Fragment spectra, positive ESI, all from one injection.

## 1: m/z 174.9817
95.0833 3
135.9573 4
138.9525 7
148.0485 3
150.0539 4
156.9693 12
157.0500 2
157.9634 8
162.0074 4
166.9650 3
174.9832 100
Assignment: Likely inorganic or metal-containing ion. This scan alone may not settle the call. Eluted at 4.5 min.

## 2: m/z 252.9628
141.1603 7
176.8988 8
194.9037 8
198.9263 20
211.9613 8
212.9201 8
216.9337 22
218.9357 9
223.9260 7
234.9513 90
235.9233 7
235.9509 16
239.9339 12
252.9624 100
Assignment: Likely inorganic or metal-containing ion. This scan alone may not settle the call. Eluted at 5.1 min.

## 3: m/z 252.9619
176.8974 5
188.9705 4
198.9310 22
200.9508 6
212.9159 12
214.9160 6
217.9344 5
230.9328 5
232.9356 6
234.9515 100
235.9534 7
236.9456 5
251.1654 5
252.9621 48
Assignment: Likely inorganic or metal-containing ion. Eluted at 5.1 min.

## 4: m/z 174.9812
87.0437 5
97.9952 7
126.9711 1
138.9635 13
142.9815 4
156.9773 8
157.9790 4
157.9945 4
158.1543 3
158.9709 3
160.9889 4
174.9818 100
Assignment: Likely inorganic or metal-containing ion. This scan alone may not settle the call. Eluted at 4.5 min.

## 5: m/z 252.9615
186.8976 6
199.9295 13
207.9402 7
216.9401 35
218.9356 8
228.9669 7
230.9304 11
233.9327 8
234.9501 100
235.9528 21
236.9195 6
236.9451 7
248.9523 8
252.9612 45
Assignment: Likely inorganic or metal-containing ion. Eluted at 5.1 min.

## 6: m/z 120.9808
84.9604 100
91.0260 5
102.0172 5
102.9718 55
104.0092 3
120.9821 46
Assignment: Likely inorganic or metal-containing ion. This scan alone may not settle the call. Eluted at 5.1 min.

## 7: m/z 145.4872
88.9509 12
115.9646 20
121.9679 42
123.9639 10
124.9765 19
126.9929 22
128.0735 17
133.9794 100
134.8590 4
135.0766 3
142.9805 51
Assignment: Likely inorganic or metal-containing ion. Eluted at 5.1 min.

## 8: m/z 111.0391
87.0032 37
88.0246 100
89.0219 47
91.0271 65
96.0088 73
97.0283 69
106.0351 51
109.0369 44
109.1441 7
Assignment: No confident formula. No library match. Eluted at 4.8 min.

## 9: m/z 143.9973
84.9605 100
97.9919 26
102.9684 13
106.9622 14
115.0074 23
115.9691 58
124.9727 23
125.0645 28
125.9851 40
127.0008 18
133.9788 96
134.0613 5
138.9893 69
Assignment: Likely inorganic or metal-containing ion. Eluted at 5.1 min.

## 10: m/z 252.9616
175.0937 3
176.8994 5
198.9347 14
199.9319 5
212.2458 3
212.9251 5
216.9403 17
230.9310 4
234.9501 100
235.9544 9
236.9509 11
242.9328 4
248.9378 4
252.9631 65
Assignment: Likely inorganic or metal-containing ion. Eluted at 4.9 min.

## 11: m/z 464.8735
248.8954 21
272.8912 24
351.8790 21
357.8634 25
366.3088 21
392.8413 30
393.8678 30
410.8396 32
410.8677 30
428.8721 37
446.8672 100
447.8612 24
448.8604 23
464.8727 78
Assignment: Mass differences fit 3 H2O to 410.8396. No confident formula. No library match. Eluted at 4.6 min.

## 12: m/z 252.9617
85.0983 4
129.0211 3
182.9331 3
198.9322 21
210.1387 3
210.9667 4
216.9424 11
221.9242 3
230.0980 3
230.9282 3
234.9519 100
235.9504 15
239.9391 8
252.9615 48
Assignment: Likely inorganic or metal-containing ion. Eluted at 4.8 min.

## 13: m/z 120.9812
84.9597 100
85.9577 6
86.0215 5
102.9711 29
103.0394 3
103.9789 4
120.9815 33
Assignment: Likely inorganic or metal-containing ion. This scan alone may not settle the call. Eluted at 4.9 min.

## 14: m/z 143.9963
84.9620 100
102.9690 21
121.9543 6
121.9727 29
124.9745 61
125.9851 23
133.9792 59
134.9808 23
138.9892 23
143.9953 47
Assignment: Likely inorganic or metal-containing ion. Eluted at 4.5 min.

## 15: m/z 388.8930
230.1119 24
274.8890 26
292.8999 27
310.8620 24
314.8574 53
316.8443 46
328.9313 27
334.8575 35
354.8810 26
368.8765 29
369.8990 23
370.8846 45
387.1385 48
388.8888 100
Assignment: Mass differences fit H2O to 370.8846. No confident formula. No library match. Eluted at 4.8 min.

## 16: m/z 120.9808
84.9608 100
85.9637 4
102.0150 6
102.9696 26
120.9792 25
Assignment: Likely inorganic or metal-containing ion. This scan alone may not settle the call. Eluted at 4.9 min.

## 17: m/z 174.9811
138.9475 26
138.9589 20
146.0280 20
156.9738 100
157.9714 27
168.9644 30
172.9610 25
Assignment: Likely inorganic or metal-containing ion. This scan alone may not settle the call. Eluted at 4.6 min.

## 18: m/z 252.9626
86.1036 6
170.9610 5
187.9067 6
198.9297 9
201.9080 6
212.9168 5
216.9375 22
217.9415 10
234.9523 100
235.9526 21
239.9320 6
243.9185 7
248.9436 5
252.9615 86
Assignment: Likely inorganic or metal-containing ion. Eluted at 4.8 min.

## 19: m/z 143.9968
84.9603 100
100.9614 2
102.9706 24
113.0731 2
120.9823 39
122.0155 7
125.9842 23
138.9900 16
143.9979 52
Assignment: Likely inorganic or metal-containing ion. Eluted at 4.4 min.

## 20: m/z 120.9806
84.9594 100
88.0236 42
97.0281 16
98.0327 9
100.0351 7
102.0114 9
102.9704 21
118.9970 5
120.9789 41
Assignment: Likely inorganic or metal-containing ion. This scan alone may not settle the call. Eluted at 5.2 min.

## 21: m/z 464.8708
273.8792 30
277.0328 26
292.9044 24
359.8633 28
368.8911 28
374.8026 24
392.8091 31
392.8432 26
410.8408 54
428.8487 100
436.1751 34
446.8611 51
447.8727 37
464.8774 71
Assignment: Mass differences fit H2O to 446.8611, 2 H2O to 428.8487, 3 H2O to 410.8408. No confident formula. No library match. Eluted at 4.5 min.

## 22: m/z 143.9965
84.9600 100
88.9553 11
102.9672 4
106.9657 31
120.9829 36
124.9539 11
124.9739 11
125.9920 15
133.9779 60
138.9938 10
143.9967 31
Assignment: Likely inorganic or metal-containing ion. This scan alone may not settle the call. Eluted at 4.5 min.

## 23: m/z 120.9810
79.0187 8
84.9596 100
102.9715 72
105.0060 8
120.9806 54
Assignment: Likely inorganic or metal-containing ion. This scan alone may not settle the call. Eluted at 4.8 min.

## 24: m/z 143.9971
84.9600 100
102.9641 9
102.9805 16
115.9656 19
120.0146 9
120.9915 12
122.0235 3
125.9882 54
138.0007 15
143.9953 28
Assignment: Likely inorganic or metal-containing ion. Eluted at 5.0 min.

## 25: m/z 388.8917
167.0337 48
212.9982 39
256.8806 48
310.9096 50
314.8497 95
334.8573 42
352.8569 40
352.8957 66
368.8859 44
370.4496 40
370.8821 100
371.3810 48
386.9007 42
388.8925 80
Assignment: Mass differences fit H2O to 370.8821, HF to 368.8859, 3 H2O to 334.8573. No confident formula. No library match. Eluted at 5.2 min.

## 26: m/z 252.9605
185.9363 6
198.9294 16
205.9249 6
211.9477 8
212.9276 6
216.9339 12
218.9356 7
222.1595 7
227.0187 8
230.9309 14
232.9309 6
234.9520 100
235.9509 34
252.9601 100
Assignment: Likely inorganic or metal-containing ion. This scan alone may not settle the call. Eluted at 5.2 min.

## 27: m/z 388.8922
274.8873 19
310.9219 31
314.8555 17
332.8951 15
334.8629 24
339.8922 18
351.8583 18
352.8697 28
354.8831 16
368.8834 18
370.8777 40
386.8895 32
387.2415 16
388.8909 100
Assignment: Mass differences fit HF to 368.8834, 2 H2O to 352.8697, 3 H2O to 334.8629. No confident formula. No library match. Eluted at 4.6 min.

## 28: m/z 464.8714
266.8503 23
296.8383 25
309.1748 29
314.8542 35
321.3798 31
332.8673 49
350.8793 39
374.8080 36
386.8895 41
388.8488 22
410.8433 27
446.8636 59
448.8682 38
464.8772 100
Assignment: Mass differences fit H2O to 446.8636, 3 H2O to 410.8433. No confident formula. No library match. Eluted at 4.6 min.

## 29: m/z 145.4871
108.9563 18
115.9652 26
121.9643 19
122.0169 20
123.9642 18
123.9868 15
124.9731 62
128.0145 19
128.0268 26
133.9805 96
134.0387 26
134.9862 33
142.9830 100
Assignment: Likely inorganic or metal-containing ion. Eluted at 5.1 min.

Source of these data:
Instrument: maXis
Study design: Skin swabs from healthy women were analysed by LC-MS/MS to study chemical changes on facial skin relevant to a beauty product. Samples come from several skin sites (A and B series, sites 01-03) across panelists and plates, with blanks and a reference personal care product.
Run details: run type: pooled QC; method: C18 reverse phase, ESI positive, maXis
Project: Shiseido skin samples
Tags: skin, beauty products
